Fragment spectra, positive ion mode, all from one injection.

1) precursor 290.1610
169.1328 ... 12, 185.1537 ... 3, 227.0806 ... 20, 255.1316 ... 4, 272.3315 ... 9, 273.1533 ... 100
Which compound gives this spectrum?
Ion formula C13H24NO6+; adduct and structure open. This scan alone may not settle the call. Some main peaks are unassigned, so the spectrum may be mixed. Eluted at 0.6 min.

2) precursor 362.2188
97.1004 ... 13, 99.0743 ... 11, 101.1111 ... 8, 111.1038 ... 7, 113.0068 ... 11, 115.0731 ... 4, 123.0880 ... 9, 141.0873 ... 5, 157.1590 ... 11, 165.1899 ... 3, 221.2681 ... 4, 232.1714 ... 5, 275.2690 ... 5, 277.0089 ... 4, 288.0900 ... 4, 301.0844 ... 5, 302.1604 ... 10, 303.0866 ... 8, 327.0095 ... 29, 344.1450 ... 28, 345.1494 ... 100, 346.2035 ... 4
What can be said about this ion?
Ion formula probably C17H32NO7+. This scan alone may not settle the call. Some main peaks are unassigned, so the spectrum may be mixed. Eluted at 1.2 min.

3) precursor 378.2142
97.0647 ... 79 C6H9O+, 99.0440 ... 90 C5H7O2+, 101.0601 ... 78 C5H9O2+, 109.0630 ... 46, 115.0750 ... 77 C6H11O2+, 123.0812 ... 59 C8H11O+, 141.0915 ... 100 C8H13O2+, 158.1390 ... 43, 179.7808 ... 38, 244.1090 ... 46, 244.2737 ... 42, 248.9877 ... 37, 301.1005 ... 46, 326.3373 ... 36, 360.1174 ... 40
Which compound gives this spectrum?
Ion formula probably C17H32NO8+. The call may need more than this one scan. Estimated probability 0.53. Eluted at 1.2 min.

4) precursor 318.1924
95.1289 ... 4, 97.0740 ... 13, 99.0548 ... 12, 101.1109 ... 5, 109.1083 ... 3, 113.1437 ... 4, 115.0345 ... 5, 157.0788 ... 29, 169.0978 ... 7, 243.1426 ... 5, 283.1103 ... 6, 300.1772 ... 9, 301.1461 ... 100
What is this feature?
Ion formula C15H28NO6+; adduct and structure open. This scan alone may not settle the call. Some main peaks are unassigned, so the spectrum may be mixed. Eluted at 0.1 min.

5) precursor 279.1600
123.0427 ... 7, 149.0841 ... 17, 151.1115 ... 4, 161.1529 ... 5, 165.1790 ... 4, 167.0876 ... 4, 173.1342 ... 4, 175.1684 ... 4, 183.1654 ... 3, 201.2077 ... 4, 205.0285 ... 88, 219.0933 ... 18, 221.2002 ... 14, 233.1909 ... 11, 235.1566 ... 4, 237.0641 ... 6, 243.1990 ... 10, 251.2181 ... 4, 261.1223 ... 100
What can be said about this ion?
Ion formula C16H23O4+; adduct and structure open. This scan alone may not settle the call. Some main peaks are unassigned, so the spectrum may be mixed. Eluted at 0.8 min.

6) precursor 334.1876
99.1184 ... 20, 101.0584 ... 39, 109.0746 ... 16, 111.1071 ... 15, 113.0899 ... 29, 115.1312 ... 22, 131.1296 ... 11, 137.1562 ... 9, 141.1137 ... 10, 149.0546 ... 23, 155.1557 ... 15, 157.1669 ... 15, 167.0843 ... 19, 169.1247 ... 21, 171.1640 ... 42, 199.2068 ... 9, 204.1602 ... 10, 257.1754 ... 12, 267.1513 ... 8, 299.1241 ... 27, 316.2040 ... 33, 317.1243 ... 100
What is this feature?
Small ions: 155.1557 C9H19N2+, 141.1137 C6H13N4+, 131.1296 C5H15N4+. Eluted at 0.1 min.

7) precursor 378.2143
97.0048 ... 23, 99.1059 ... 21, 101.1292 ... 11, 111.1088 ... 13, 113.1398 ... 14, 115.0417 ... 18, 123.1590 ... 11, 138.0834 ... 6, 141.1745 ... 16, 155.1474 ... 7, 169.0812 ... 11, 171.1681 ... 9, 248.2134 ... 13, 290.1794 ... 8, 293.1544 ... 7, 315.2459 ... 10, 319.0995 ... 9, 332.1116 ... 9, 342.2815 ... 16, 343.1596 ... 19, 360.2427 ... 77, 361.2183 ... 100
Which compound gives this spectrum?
Ion formula probably C17H32NO8+. This scan alone may not settle the call. Some main peaks are unassigned, so the spectrum may be mixed. Eluted at 0.1 min.

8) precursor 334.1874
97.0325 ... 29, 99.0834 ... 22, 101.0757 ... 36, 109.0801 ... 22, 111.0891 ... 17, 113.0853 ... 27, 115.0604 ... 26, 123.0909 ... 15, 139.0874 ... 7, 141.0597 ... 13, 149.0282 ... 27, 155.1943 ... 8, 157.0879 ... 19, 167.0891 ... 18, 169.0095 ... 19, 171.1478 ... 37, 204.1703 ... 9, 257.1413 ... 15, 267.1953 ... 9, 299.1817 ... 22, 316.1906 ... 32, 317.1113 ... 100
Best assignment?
Small ions: 139.0874 C7H11N2O+. Eluted at 0.9 min.

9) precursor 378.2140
97.0650 ... 100 C6H9O+, 99.0447 ... 80 C5H7O2+, 101.0601 ... 40 C5H9O2+, 113.0603 ... 56 C6H9O2+, 115.0757 ... 70 C6H11O2+, 116.0683 ... 35, 137.0945 ... 30, 140.1220 ... 33, 141.0908 ... 52 C8H13O2+, 155.8390 ... 31, 247.0554 ... 29, 247.0680 ... 28, 360.2100 ... 30
Which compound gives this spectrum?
Likely formula C17H28O8 ([M+NH4]+, ion C17H32NO8+). This scan alone may not settle the call. Estimated probability 0.85. Eluted at 0.7 min.
Possible structures for C17H28O8 [M+NH4]+ (probability): C(OCC(COCC1CO1)(COCC1CO1)COCC1CO1)C1CO1 (0.30); CCC(=O)OCC(COC(=O)CC)(COC(=O)CC)COC(=O)CC (0.04); something else (0.66)

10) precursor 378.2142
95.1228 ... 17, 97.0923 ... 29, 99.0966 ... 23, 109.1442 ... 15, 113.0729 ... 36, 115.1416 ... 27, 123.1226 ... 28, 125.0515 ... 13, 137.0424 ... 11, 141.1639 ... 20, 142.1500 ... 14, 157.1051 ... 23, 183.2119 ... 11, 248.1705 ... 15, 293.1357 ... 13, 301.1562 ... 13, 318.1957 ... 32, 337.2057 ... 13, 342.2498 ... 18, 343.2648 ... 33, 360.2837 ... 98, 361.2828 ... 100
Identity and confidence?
Small ions: 141.1639 C10H21+. Eluted at 1.2 min.

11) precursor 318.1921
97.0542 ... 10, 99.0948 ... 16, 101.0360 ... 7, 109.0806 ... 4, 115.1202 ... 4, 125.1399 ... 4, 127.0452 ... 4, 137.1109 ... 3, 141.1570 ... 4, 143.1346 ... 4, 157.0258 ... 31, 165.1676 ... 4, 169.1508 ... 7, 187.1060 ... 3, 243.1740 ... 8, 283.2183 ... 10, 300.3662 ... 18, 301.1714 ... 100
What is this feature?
Ion formula C15H28NO6+; adduct and structure open. This scan alone may not settle the call. Some main peaks are unassigned, so the spectrum may be mixed. Eluted at 1.1 min.

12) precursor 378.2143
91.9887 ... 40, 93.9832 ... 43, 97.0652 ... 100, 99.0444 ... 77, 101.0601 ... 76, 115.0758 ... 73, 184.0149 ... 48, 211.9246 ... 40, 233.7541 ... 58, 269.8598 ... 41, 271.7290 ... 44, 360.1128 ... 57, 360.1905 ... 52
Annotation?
Ion formula probably C17H32NO8+. This scan alone may not settle the call. Eluted at 0.1 min.

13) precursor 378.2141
97.0648 ... 50 C6H9O+, 99.0445 ... 100 C5H7O2+, 113.0608 ... 30 C6H9O2+, 115.0754 ... 55 C6H11O2+, 141.0920 ... 51 C8H13O2+, 164.8965 ... 26, 166.0033 ... 26, 189.8111 ... 24, 209.1084 ... 27, 300.9271 ... 23, 360.1235 ... 46, 367.9476 ... 29
Annotation?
Ion formula probably C17H32NO8+. Estimated probability 0.60. Eluted at 0.5 min.

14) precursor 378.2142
91.0455 ... 27, 97.0649 ... 53 C6H9O+, 99.0439 ... 100 C5H7O2+, 101.0591 ... 34, 113.0599 ... 61 C6H9O2+, 115.0760 ... 58 C6H11O2+, 129.9329 ... 26, 131.0720 ... 30, 227.1768 ... 31, 354.9238 ... 35
Annotation?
Likely formula C17H28O8 ([M+NH4]+, ion C17H32NO8+). This scan alone may not settle the call. Estimated probability 0.86. Eluted at 1.0 min.
Possible structures for C17H28O8 [M+NH4]+ (probability): C(OCC(COCC1CO1)(COCC1CO1)COCC1CO1)C1CO1 (0.34); CCC(=O)OCC(COC(=O)CC)(COC(=O)CC)COC(=O)CC (0.05); something else (0.61)

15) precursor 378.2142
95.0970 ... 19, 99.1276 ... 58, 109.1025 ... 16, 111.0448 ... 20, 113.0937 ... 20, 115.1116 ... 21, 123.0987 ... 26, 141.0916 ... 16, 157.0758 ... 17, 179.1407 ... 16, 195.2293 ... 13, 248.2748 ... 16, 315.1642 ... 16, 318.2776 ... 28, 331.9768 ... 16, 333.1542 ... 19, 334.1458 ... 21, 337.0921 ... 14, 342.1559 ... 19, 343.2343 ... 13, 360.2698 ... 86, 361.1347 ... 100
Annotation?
Ion formula probably C17H32NO8+. This scan alone may not settle the call. Some main peaks are unassigned, so the spectrum may be mixed. Eluted at 1.0 min.

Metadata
Instrument: LTQ Velos ETD
Preparation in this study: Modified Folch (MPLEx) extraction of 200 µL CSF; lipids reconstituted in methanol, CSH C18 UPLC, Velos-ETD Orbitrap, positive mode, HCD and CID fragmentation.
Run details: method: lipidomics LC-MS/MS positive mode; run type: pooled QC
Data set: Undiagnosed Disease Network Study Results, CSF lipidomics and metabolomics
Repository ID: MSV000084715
